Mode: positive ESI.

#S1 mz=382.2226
365.1596,91; 347.1864,46 (C20H27O5+); 347.1488,100; 329.1752,34 (C20H25O4+); 329.1380,37; 319.1541,52 (C18H23O5+); 301.1796,23 (C19H25O3+); 301.1434,50 (C18H21O4+); 273.1486,23 (C17H21O3+); 259.1330,22
Assignment: Ion C20H32NO6+, likely [M+NH4]+ of C20H28O6; structure open. (p = 0.88). It comes off at 364 s.

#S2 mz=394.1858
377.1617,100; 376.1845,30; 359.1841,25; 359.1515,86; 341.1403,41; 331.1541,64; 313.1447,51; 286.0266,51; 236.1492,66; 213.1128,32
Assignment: Ion formula probably C20H28NO7+. This ion alone may not settle the call. It comes off at 356 s.

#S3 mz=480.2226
480.2237,26 (precursor); 463.2053,47; 463.1511,25; 445.1884,100; 427.1714,47; 417.1961,49; 399.1805,45 (C23H27O6+); 381.1701,32 (C23H25O5+); 133.0858,51 (C6H13O3+); 89.0597,71 (C4H9O2+)
Assignment: Ion C24H34NO9+, likely [M+NH4]+ of C24H30O9; structure open. This scan alone may not settle the call. (p = 0.75). It comes off at 368 s.

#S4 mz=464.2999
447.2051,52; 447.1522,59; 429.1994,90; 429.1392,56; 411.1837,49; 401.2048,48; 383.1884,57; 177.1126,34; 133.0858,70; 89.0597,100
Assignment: By mass alone: 133.0858 C6H13O3+, 89.0597 C4H9O2+. No formula scored well. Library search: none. It comes off at 366 s.

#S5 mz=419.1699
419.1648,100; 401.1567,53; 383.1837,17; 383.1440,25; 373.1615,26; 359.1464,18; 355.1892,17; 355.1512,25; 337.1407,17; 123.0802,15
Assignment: By mass alone: 123.0802 C8H11O+. No formula scored well. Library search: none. It comes off at 357 s.

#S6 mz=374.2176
356.1511,15; 227.1275,22 (C12H19O4+); 209.1171,100 (C12H17O3+); 169.0862,10 (C9H13O3+); 123.0802,11 (C8H11O+); 121.1010,13; 113.0596,76 (C6H9O2+); 113.0232,22 (C5H5O3+); 95.0855,14 (C7H11+); 95.0491,13 (C6H7O+)
Assignment: Ion formula probably C18H32NO7+. (p = 0.84). It comes off at 362 s.

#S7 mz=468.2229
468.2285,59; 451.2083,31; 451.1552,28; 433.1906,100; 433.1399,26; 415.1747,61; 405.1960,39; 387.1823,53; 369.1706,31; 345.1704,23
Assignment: No formula scored well. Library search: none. It comes off at 371 s.

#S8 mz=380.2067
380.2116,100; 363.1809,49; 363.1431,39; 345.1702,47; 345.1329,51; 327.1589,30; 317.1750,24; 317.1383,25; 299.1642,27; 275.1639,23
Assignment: Mass differences fit NH3 to 363.1809, H2O + NH3 to 345.1702. No formula scored well. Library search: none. It comes off at 364 s.

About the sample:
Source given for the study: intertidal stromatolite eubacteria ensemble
Mass spectrometer: Q Exactive
Sample metadata: extract: methanol (100%); material: pool water (dissolved organic matter); setting: stromatolite barrage pool; site: S4; method: C18 reverse phase, positive ESI, Q Exactive
Title: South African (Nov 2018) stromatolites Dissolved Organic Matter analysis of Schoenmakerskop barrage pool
